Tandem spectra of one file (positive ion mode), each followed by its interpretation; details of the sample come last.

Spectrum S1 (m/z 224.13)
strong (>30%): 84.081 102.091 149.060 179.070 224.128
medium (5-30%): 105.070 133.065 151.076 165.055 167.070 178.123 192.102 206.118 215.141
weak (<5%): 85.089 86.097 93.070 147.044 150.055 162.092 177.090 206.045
Fragments with one fitting formula: 151.076 C9H11O2+, 105.070 C8H9+, 102.091 C5H12NO+, 84.081 C5H10N+. Commonly read as 84.081 (lysine or pipecolate immonium), though other structures fit. Observed at 189 s.

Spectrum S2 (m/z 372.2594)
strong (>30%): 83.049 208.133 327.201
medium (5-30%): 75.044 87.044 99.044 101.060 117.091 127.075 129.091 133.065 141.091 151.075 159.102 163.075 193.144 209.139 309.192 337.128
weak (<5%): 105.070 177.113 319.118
Fragments with one fitting formula: 159.102 C8H15O3+, 141.091 C8H13O2+, 129.091 C7H13O2+, 127.075 C7H11O2+, 117.091 C6H13O2+, 101.060 C5H9O2+, 99.044 C5H7O2+, 87.044 C4H7O2+, 83.049 C5H7O+, 75.044 C3H7O2+. Observed at 190 s.

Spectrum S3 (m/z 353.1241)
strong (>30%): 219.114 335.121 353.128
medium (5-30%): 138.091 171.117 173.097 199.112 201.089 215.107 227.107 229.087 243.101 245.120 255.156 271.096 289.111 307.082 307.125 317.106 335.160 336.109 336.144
Probably not a sample metabolite as such: calcium adduct ion, CaC12H24N3O5Na+. Estimated probability 0.52. Observed at 191 s.

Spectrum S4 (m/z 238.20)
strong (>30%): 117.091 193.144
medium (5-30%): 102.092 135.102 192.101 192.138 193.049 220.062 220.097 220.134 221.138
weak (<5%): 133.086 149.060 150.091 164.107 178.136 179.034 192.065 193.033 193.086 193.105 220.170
Fragments with one fitting formula: 135.102 C6H15O3+. Observed at 191 s.

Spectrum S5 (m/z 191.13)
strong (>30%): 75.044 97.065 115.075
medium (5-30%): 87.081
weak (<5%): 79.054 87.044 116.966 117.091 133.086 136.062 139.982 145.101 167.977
Fragments with one fitting formula: 75.044 C3H7O2+. Observed at 192 s.

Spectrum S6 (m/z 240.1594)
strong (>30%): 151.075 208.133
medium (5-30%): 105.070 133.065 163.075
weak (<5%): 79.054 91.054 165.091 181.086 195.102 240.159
Fragments with one fitting formula: 105.070 C8H9+. Observed at 194 s.

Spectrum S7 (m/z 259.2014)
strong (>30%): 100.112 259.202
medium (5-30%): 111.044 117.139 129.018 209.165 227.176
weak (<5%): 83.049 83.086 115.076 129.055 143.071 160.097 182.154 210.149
Fragments with one fitting formula: 160.097 C7H14NO3+, 117.139 C6H17N2+, 100.112 C6H14N+. Observed at 194 s.

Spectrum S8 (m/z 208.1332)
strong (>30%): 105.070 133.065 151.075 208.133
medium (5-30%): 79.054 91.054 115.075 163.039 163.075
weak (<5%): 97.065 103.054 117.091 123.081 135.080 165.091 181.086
Fragments with one fitting formula: 115.075 C6H11O2+, 105.070 C8H9+, 91.054 C7H7+, 79.054 C6H7+. Observed at 196 s.

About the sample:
Source given for the study: environmental samples
Instrument: Q Exactive
Preparation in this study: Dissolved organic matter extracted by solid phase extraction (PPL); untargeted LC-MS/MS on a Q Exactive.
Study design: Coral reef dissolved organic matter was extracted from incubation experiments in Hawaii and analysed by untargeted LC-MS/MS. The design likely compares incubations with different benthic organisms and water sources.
This injection: material: coral reef dissolved organic matter (PPL extract); extract: solid phase extraction PPL; setting: coral reef incubation experiment
Dataset: Coral reef DOM - REACTOME Hawaii 2017
